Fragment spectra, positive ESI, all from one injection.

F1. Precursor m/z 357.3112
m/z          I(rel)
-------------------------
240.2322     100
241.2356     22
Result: No confident formula. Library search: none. tR 8.9 min.

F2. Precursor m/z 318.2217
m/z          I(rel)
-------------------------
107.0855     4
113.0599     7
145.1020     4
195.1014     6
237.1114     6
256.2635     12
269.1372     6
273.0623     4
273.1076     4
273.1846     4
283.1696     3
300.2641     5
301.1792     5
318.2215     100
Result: Fragments with one fitting formula: 145.1020 C11H13+, 107.0855 C8H11+. No confident formula. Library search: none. tR 9.0 min.

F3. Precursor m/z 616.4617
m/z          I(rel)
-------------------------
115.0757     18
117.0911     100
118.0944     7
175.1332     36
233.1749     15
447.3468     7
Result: No confident formula. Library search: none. tR 9.0 min.

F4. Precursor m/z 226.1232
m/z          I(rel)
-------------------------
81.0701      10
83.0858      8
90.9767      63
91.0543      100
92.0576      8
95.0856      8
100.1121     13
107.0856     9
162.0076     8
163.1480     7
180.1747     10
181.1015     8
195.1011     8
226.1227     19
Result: Fragments with one fitting formula: 107.0856 C8H11+, 100.1121 C6H14N+, 91.0543 C7H7+, 81.0701 C6H9+. Possible markers: 91.0543 (benzyl or tropylium). No confident formula. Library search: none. tR 9.1 min.

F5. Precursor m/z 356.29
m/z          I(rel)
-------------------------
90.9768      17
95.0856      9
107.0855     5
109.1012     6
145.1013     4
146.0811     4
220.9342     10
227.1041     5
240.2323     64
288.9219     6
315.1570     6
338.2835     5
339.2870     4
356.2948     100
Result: Fragments with one fitting formula: 146.0811 C6H12NO3+, 145.1013 C11H13+, 109.1012 C8H13+, 107.0855 C8H11+, 95.0856 C7H11+. No confident formula. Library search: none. tR 9.1 min.

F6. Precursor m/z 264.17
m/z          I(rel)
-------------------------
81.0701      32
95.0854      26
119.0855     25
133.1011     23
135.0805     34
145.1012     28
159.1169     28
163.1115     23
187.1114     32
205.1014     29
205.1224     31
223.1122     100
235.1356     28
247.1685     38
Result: Fragments with one fitting formula: 159.1169 C12H15+, 145.1012 C11H13+, 119.0855 C9H11+, 81.0701 C6H9+. No confident formula. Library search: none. tR 9.1 min.

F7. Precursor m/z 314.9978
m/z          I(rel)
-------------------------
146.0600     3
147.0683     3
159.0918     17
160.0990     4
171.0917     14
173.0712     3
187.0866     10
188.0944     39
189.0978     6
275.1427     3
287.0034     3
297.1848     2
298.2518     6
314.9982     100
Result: No confident formula. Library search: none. tR 9.1 min.

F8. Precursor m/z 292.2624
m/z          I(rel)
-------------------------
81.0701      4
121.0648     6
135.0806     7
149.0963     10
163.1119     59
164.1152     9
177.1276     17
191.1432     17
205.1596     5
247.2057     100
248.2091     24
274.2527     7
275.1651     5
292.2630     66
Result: No confident formula. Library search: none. tR 9.1 min.

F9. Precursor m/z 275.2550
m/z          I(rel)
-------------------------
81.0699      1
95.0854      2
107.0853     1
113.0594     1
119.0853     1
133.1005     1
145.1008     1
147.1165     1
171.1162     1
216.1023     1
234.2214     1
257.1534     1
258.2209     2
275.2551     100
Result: No confident formula. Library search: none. tR 9.2 min.

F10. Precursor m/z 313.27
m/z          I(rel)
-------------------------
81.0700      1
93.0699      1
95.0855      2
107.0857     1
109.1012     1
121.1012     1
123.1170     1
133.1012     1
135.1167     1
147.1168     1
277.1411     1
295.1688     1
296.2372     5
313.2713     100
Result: Fragments with one fitting formula: 123.1170 C9H15+, 109.1012 C8H13+, 107.0857 C8H11+, 95.0855 C7H11+, 93.0699 C7H9+, 81.0700 C6H9+. No confident formula. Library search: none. tR 9.2 min.

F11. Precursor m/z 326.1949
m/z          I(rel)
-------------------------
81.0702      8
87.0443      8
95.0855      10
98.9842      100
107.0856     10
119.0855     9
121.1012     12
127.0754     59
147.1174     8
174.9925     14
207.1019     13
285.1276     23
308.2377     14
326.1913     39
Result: Fragments with one fitting formula: 147.1174 C11H15+, 121.1012 C9H13+, 119.0855 C9H11+, 107.0856 C8H11+, 95.0855 C7H11+, 87.0443 C4H7O2+, 81.0702 C6H9+. No confident formula. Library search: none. tR 9.2 min.

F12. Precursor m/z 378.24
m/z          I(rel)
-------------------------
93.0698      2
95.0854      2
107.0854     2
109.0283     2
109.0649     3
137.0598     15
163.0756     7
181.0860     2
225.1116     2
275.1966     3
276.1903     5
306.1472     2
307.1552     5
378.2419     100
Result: Fragments with one fitting formula: 93.0698 C7H9+. No confident formula. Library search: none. tR 9.2 min.

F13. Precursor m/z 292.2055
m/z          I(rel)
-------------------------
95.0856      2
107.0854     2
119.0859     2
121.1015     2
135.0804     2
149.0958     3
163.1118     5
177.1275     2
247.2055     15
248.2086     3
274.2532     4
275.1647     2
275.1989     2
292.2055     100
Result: Fragments with one fitting formula: 121.1015 C9H13+, 119.0859 C9H11+, 95.0856 C7H11+. No confident formula. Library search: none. tR 9.2 min.

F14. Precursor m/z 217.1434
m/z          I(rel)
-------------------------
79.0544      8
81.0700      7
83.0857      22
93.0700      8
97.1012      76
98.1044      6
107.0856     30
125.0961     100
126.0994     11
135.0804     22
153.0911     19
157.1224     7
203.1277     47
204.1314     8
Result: Fragments with one fitting formula: 97.1012 C7H13+, 83.0857 C6H11+, 81.0700 C6H9+. No confident formula. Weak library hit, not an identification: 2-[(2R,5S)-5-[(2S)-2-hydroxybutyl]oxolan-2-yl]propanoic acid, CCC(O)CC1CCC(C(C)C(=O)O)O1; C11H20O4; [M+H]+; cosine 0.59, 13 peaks. tR 9.2 min.

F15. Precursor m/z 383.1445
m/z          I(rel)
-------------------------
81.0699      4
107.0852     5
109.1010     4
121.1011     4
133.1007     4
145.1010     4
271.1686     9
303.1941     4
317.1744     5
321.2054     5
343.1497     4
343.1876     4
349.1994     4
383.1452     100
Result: Fragments with one fitting formula: 81.0699 C6H9+. No confident formula. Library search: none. tR 9.2 min.

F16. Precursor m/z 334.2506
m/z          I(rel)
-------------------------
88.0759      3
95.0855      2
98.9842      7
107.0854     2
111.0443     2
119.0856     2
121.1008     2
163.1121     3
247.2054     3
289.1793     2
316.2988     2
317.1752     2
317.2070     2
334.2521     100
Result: Fragments with one fitting formula: 119.0856 C9H11+, 95.0855 C7H11+, 88.0759 C4H10NO+. No confident formula. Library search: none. tR 9.3 min.

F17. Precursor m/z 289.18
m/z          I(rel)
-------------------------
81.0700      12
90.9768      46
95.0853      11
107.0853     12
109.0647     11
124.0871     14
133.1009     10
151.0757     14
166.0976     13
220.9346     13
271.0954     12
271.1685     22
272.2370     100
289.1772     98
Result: Fragments with one fitting formula: 81.0700 C6H9+. No confident formula. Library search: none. tR 9.3 min.

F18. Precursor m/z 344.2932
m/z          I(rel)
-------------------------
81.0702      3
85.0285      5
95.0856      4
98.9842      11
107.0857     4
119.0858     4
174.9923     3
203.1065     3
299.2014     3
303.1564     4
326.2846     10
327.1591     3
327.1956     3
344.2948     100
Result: Fragments with one fitting formula: 119.0858 C9H11+, 107.0857 C8H11+, 95.0856 C7H11+, 85.0285 C4H5O2+, 81.0702 C6H9+. No confident formula. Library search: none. tR 9.3 min.

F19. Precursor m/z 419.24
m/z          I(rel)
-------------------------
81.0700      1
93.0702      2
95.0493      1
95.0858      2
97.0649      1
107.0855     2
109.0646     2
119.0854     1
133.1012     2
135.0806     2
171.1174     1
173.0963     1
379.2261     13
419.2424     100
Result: Fragments with one fitting formula: 171.1174 C13H15+, 133.1012 C10H13+, 107.0855 C8H11+, 95.0858 C7H11+, 93.0702 C7H9+, 81.0700 C6H9+. No confident formula. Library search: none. tR 9.3 min.

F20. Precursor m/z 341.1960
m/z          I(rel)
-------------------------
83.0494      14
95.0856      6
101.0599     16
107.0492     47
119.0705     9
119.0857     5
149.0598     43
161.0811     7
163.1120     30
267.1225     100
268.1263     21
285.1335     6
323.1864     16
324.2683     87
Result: Fragments with one fitting formula: 119.0857 C9H11+, 119.0705 C5H11O3+, 95.0856 C7H11+. No confident formula. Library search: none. tR 9.3 min.

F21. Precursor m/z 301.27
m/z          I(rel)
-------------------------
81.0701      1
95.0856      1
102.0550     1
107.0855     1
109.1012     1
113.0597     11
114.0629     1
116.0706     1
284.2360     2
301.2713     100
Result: Fragments with one fitting formula: 95.0856 C7H11+, 81.0701 C6H9+. No confident formula. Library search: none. tR 9.4 min.

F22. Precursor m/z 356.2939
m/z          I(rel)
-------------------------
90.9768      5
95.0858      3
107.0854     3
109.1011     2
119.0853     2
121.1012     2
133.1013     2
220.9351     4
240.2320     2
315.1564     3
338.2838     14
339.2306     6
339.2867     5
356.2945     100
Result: Fragments with one fitting formula: 133.1013 C10H13+, 121.1012 C9H13+, 95.0858 C7H11+. No confident formula. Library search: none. tR 9.4 min.

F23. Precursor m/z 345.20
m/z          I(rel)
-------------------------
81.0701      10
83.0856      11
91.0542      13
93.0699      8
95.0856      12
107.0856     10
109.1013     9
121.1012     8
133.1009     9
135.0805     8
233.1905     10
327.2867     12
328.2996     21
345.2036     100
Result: Fragments with one fitting formula: 121.1012 C9H13+, 109.1013 C8H13+, 107.0856 C8H11+, 95.0856 C7H11+, 93.0699 C7H9+, 91.0542 C7H7+, 83.0856 C6H11+, 81.0701 C6H9+. Possible markers: 91.0542 (benzyl or tropylium). No confident formula. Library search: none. tR 9.4 min.

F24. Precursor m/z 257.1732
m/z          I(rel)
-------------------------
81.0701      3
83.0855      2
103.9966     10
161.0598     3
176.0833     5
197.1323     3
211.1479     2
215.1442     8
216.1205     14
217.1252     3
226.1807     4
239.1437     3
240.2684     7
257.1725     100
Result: Fragments with one fitting formula: 83.0855 C6H11+, 81.0701 C6H9+. No confident formula. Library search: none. tR 9.5 min.

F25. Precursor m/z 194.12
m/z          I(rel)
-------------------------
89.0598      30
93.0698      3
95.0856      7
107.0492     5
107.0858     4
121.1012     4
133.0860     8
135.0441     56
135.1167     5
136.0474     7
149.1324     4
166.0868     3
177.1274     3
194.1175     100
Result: Fragments with one fitting formula: 89.0598 C4H9O2+. Possible markers: 89.0598 (polyethylene glycol unit). No confident formula. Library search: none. tR 9.5 min.

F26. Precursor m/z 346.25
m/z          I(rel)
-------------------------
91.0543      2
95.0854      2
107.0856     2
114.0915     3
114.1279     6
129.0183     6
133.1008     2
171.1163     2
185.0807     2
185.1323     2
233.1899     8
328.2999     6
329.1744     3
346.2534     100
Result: Fragments with one fitting formula: 114.1279 C7H16N+, 107.0856 C8H11+, 91.0543 C7H7+. Possible markers: 91.0543 (benzyl or tropylium). No confident formula. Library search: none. tR 9.5 min.

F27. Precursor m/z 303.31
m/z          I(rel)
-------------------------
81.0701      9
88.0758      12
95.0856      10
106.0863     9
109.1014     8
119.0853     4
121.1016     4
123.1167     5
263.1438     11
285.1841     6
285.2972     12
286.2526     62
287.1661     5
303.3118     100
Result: Fragments with one fitting formula: 95.0856 C7H11+, 88.0758 C4H10NO+, 81.0701 C6H9+. No confident formula. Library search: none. tR 9.6 min.

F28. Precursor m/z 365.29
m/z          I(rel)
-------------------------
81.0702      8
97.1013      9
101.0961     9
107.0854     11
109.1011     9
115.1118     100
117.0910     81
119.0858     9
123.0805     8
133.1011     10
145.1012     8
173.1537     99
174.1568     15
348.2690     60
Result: Fragments with one fitting formula: 145.1012 C11H13+, 119.0858 C9H11+, 97.1013 C7H13+, 81.0702 C6H9+. No confident formula. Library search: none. tR 9.6 min.

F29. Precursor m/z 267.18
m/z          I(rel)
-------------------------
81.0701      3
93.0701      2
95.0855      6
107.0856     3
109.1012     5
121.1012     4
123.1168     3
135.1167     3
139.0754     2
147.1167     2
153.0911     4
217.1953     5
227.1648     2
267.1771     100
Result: Fragments with one fitting formula: 123.1168 C9H15+, 121.1012 C9H13+, 109.1012 C8H13+, 107.0856 C8H11+, 95.0855 C7H11+, 93.0701 C7H9+, 81.0701 C6H9+. No confident formula. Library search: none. tR 9.7 min.

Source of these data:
Source given for the study: environmental samples
MS platform: Q Exactive
Preparation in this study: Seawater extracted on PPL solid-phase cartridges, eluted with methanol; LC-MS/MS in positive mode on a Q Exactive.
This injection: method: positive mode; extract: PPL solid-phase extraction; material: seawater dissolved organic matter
Title: Marine DOM Hawaii K-Bay Survey
Keywords: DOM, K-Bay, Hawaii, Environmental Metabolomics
